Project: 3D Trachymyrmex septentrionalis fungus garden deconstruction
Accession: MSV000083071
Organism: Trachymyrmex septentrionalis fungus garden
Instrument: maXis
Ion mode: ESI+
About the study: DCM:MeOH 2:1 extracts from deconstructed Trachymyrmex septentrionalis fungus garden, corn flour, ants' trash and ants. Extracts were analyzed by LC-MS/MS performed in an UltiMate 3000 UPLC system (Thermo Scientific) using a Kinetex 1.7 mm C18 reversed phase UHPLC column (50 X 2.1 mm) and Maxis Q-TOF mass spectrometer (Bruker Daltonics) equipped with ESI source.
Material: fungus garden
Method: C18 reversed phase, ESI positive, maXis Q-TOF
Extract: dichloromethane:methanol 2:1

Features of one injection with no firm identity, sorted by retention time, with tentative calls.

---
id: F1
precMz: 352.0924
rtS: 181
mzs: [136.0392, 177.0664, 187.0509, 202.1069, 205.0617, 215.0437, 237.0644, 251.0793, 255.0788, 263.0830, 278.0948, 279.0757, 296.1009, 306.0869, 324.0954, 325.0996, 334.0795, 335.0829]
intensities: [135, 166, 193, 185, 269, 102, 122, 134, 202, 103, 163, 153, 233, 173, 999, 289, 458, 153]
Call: Ion C18H14N3O5+, likely [M+H]+ of C18H13N3O5; structure open.

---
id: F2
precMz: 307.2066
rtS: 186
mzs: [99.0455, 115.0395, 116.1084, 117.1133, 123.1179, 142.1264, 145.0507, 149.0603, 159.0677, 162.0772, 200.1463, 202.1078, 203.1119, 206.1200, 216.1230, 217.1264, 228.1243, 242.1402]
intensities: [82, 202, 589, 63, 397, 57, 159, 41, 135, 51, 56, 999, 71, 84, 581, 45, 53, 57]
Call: By mass alone: 123.1179 C9H15+, 116.1084 C6H14NO+, 99.0455 C5H7O2+.

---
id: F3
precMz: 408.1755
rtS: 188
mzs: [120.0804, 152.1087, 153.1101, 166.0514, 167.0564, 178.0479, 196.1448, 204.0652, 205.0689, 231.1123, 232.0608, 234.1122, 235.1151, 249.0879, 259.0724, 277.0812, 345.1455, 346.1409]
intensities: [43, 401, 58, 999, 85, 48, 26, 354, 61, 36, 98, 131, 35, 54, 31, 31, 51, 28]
ann: ["C8H10N+", null, null, "C8H8NO3+", null, null, null, "C11H10NO3+", null, null, "C12H10NO4+ loss of C7H16N2O3", "C13H16NO3+ loss of C6H10N2O4", null, "C12H13N2O4+ loss of C7H13NO3", null, null, "C18H21N2O5+ loss of CH5NO2", null]
Call: Tentative composition C19H26N3O7+. Confidence 0.60.

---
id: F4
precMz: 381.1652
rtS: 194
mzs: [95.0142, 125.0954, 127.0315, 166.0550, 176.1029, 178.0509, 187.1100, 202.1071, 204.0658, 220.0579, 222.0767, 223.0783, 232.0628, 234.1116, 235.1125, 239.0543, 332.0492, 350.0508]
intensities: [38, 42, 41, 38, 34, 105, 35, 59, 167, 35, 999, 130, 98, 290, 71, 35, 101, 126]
ann: [null, null, null, null, null, "C9H8NO3+", null, "C9H16NO4+ loss of C9H9NO3", "C11H10NO3+ loss of C7H15NO4", null, "C11H12NO4+ loss of C7H13NO3", null, "C12H10NO4+ loss of C6H15NO3", null, null, null, null, null]
Call: Ion C18H25N2O7+, likely [M+H]+ of C18H24N2O7; structure open. Likely class: Carboxylic acids and derivatives. A better scan would help confirm this. Confidence 0.75.

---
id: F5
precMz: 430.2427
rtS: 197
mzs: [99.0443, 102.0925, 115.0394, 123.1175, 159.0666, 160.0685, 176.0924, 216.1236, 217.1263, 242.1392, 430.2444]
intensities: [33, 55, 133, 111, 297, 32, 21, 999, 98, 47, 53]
ann: [null, "C5H12NO+", "C5H7O3+ (*C(=O)CCC(=O)OC)", "C9H15+", "C7H11O4+ (*CCOC(=O)CCC(=O)OC)", null, null, "C10H18NO4+", null, "C12H20NO4+ loss of C9H16O4", "C21H36NO8+ (precursor)"]
Call: [M+H]+ of C21H35NO8, probably COC(=O)CCC(=O)OCCN1C(C)(C)CC(OC(=O)CCC(=O)OC)CC1(C)C. Likely class: Carboxylic acids and derivatives. Confidence 0.78.
Structure candidates for C21H35NO8 [M+H]+, most likely first: COC(=O)CCC(=O)OCCN1C(C)(C)CC(OC(=O)CCC(=O)OC)CC1(C)C 0.78; other 0.22

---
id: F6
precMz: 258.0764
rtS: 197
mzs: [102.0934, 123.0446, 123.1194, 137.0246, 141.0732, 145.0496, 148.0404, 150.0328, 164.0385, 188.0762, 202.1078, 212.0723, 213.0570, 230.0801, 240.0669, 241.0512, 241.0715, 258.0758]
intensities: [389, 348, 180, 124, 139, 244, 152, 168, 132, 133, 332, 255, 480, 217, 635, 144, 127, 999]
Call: Tentative composition C14H12NO4+. A better scan would help confirm this.

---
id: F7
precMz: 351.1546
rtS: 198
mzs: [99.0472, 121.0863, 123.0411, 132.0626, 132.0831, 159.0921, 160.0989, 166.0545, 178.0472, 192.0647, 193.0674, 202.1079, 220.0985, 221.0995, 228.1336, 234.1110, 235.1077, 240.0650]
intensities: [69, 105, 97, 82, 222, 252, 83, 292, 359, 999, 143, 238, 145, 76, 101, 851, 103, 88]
ann: [null, "C5H13O3+", "C2H7N2O4+", null, null, "C10H11N2+ loss of C7H12O6", null, null, null, null, null, "C9H16NO4+ loss of C8H7NO2", "C12H14NO3+ loss of C5H9NO3", null, null, null, "C12H15N2O3+ loss of C5H8O3", "C14H10NO3+ loss of C3H13NO3"]
Call: Tentative composition C17H23N2O6+. Confidence 0.58.

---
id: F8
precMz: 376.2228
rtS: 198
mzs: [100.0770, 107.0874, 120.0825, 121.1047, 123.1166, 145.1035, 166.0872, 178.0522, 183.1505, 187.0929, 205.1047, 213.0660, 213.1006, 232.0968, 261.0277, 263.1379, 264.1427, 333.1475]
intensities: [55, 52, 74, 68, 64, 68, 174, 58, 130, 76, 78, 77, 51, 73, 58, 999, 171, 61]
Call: Tentative composition C20H30N3O4+. A better scan would help confirm this.

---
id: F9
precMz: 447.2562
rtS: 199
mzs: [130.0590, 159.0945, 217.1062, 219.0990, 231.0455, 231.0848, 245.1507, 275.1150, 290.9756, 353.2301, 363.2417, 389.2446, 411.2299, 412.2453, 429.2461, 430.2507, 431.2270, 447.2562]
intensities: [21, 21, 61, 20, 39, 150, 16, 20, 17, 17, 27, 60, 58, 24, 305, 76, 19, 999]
ann: [null, null, "C8H18NaO5+", null, null, "C8H16NaO6+", null, null, null, "C18H34NaO5+ loss of C2H6O4", null, null, null, null, "C20H38NaO8+ loss of H2O", null, "C19H36NaO9+ loss of CH4", "C20H40NaO9+ (precursor)"]
Call: Ion C20H40NaO9+, likely [M+Na]+ of C20H40O9; structure open. A better scan would help confirm this. Confidence 0.76.

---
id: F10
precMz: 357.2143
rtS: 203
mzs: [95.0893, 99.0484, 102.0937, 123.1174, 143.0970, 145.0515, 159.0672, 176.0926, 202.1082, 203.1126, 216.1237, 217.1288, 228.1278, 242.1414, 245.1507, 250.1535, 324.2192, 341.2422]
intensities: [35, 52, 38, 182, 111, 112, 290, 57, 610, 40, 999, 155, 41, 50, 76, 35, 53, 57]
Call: Likely magnesium adduct ion: MgC17H34N2O2Cl+. Confidence 0.51.

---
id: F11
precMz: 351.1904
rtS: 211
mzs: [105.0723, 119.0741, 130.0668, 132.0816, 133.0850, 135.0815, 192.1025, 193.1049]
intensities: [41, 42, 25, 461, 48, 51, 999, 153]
ann: [null, null, null, "C9H10N+", null, "C9H11O+", "C11H14NO2+ loss of C7H13NO3", null]
Call: [M+H]+ of C18H26N2O5; a weak lead is CC(C)CC(NC(=O)C(Cc1ccccc1)NCCC(=O)O)C(=O)O or something close to it. Likely class: Carboxylic acids and derivatives. Confidence 0.50.
Structure candidates for C18H26N2O5 [M+H]+, most likely first: CC(C)CC(NC(=O)C(Cc1ccccc1)NCCC(=O)O)C(=O)O 0.37; other 0.63

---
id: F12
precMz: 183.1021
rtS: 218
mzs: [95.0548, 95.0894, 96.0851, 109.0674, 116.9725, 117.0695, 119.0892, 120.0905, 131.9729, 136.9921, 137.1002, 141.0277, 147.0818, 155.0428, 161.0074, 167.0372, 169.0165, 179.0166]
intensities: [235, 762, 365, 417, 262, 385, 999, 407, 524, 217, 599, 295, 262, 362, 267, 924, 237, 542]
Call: Tentative composition C10H15O3+. Some main peaks are unassigned, so the spectrum may be mixed.

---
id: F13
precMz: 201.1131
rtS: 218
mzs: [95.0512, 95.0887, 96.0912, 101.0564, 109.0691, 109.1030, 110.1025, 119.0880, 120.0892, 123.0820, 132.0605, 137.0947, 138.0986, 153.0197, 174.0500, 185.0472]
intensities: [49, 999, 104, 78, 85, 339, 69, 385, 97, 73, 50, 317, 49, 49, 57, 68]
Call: Tentative composition C10H17O4+. A better scan would help confirm this. Some main peaks are unassigned, so the spectrum may be mixed.

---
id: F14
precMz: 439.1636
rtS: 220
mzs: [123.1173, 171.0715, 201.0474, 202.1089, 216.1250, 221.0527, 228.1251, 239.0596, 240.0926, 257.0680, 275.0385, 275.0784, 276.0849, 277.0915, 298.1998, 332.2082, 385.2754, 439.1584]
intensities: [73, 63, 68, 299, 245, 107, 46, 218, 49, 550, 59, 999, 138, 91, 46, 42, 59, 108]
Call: By mass alone: 123.1173 C9H15+. Tentative formulas, best first: C19H27N4O6S+ (score 0.11, explains 94%).

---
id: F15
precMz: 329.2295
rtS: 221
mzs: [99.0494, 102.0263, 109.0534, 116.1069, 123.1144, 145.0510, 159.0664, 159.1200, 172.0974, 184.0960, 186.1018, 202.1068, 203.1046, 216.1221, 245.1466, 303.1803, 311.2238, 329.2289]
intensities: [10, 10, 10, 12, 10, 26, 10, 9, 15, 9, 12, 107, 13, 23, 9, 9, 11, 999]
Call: Unassigned.
